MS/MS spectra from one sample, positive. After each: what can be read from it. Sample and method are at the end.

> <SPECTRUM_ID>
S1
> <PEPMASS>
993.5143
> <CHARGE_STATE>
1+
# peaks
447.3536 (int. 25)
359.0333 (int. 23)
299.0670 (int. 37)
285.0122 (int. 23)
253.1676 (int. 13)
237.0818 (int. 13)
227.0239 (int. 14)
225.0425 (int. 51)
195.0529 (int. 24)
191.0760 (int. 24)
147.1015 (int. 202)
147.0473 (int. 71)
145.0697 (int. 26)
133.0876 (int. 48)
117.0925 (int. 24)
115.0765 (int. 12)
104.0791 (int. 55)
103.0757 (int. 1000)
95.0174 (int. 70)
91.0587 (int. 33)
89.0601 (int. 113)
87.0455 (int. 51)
Low-mass fragments fit 103.0757 C5H11O2+, 89.0601 C4H9O2+. RT = 641 s

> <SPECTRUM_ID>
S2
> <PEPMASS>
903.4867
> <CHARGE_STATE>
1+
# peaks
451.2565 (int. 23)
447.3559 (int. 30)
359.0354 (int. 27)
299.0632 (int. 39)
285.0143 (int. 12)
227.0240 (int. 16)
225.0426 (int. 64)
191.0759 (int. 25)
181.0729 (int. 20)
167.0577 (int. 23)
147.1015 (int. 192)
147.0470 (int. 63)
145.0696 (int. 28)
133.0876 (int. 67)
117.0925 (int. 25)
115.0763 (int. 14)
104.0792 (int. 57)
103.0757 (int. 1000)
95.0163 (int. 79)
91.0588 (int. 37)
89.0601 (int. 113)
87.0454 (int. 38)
Low-mass fragments fit 103.0757 C5H11O2+, 89.0601 C4H9O2+. RT = 642 s

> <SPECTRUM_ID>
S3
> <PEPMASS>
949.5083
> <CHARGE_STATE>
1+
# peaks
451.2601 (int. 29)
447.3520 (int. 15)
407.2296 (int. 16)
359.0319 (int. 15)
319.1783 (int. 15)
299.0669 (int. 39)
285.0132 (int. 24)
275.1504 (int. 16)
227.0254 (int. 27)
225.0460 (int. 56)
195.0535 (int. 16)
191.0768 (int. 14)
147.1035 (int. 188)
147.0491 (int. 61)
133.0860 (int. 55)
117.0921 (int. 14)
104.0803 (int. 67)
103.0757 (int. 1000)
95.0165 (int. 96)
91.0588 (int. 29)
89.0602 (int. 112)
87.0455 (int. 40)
Low-mass fragments fit 103.0757 C5H11O2+, 89.0602 C4H9O2+. RT = 644 s

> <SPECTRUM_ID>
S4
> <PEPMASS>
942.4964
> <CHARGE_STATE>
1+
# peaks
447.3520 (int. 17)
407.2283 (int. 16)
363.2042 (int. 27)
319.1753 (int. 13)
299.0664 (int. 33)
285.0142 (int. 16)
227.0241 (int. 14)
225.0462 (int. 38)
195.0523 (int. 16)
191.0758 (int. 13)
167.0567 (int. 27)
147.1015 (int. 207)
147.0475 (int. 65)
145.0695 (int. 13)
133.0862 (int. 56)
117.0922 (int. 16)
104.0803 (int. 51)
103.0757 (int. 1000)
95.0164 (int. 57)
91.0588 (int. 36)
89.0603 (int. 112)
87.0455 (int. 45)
Low-mass fragments fit 103.0757 C5H11O2+, 89.0603 C4H9O2+. RT = 644 s

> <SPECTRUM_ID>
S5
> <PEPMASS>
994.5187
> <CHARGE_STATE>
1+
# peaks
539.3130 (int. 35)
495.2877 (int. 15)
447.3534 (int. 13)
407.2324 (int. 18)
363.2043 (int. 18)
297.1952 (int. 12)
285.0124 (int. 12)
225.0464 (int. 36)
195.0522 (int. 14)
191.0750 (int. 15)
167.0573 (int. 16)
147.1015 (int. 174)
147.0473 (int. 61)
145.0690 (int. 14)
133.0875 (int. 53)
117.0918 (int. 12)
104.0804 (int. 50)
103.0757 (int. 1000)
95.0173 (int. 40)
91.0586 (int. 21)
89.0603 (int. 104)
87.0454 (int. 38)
Low-mass fragments fit 103.0757 C5H11O2+, 89.0603 C4H9O2+. RT = 646 s

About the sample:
Sample origin: Homo sapiens
MS platform: Q Exactive
Preparation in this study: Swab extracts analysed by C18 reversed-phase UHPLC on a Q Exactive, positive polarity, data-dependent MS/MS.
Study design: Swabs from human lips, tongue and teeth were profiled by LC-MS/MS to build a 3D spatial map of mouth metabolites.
Method: C18 RP-UHPLC, Q Exactive, positive mode
Material: mouth swab
Dataset: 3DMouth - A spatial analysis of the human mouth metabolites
Tags: Human, Swab, Mouth, Teeth
